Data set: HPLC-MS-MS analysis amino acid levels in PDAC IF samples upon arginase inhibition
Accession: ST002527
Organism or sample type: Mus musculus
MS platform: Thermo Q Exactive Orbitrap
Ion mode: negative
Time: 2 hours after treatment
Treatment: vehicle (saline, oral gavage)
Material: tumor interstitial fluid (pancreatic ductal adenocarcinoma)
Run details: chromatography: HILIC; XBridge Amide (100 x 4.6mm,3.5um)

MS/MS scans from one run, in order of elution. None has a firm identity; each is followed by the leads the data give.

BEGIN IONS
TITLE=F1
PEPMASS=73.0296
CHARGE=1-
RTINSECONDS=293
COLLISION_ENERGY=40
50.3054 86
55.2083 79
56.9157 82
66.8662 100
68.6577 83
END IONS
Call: Ion formula probably C3H5O2-. Possibly formed in the source. Some main peaks are unassigned, so the spectrum may be mixed.

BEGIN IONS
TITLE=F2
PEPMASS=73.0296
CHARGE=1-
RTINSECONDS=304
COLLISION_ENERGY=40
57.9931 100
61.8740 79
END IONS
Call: Ion formula probably C3H5O2-. Possibly formed in the source. Some main peaks are unassigned, so the spectrum may be mixed.

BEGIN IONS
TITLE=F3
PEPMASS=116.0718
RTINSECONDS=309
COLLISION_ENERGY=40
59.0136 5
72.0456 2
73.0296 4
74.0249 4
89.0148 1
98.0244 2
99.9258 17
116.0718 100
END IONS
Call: The ion is C5H10NO2-.

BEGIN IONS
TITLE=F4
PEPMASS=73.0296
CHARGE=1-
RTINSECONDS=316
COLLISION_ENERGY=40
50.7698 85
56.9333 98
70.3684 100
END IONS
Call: Ion formula probably C3H5O2-. Possibly formed in the source. Some main peaks are unassigned, so the spectrum may be mixed.

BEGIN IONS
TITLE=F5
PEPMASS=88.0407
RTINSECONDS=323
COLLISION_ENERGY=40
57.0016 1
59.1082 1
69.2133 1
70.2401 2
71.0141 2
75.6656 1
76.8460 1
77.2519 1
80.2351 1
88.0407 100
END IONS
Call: Ion formula probably C3H6NO2-.

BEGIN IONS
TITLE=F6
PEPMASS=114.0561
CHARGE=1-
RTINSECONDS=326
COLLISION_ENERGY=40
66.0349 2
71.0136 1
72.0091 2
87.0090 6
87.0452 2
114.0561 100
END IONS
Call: C5H8NO2-; most likely C5H9NO2 as [M-H]-. No structure assigned. (p = 0.72).
Possible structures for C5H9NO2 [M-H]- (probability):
- 4-methylazetidine-2-carboxylic acid, CC1CC(C(=O)O)N1 0.13
- Proline, O=C(O)C1CCCN1 0.07
- 2-oxopentanamide, CCCC(=O)C(N)=O 0.03
- 1-hydroxyiminopentan-2-one, CCCC(=O)C=NO 0.03
- 1-hydroxyimino-3-methylbutan-2-one, CC(C)C(=O)C=NO 0.03
- not listed 0.71
Assigned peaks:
- 66.0349: C4H4N-
- 71.0136: C3H3O2-
- 72.0091: C2H2NO2-
- 87.0452: C4H7O2-
- 114.0561: C5H8NO2- precursor

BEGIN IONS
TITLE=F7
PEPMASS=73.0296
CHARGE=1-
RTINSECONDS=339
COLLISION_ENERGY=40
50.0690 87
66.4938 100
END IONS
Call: The ion is C3H5O2-. Possibly formed in the source. Some main peaks are unassigned, so the spectrum may be mixed.

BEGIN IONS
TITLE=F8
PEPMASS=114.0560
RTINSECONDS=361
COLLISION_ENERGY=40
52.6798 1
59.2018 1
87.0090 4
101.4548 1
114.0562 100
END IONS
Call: The ion is C5H8NO2-. A better scan would help confirm this.

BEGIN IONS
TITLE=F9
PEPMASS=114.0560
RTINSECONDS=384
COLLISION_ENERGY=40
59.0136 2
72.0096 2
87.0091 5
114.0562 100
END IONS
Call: The ion is C5H8NO2-. A better scan would help confirm this.

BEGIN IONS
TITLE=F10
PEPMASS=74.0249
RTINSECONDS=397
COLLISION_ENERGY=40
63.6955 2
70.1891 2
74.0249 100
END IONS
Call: The ion is C2H4NO2-. Possibly formed in the source.

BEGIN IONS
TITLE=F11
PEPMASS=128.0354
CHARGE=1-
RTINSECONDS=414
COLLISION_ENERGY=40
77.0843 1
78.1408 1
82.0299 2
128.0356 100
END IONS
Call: The ion is C5H6NO3-. A better scan would help confirm this.

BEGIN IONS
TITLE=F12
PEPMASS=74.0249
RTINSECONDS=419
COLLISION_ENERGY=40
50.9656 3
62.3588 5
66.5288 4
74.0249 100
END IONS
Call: Ion formula probably C2H4NO2-. Possibly formed in the source.

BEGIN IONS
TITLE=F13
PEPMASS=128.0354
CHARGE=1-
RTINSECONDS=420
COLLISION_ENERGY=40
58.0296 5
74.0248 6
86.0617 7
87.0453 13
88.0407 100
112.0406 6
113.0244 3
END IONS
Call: Ion formula probably C5H6NO3-. (p = 0.51).
Assigned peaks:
- 58.0296: C2H4NO-
- 74.0248: C2H4NO2-

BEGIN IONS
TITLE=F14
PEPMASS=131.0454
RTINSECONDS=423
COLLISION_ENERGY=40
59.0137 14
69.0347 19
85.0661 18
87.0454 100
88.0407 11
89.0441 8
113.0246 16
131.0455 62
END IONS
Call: Fragments with one fitting formula: 88.0407 C3H6NO2-, 87.0454 C4H7O2-, 59.0137 C2H3O2-. No confident formula. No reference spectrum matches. The spectrum may be mixed.

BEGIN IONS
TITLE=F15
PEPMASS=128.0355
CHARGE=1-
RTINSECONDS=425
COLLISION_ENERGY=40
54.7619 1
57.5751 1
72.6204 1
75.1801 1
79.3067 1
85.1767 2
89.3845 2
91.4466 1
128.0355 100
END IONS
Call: The ion is C5H6NO3-. A better scan would help confirm this.
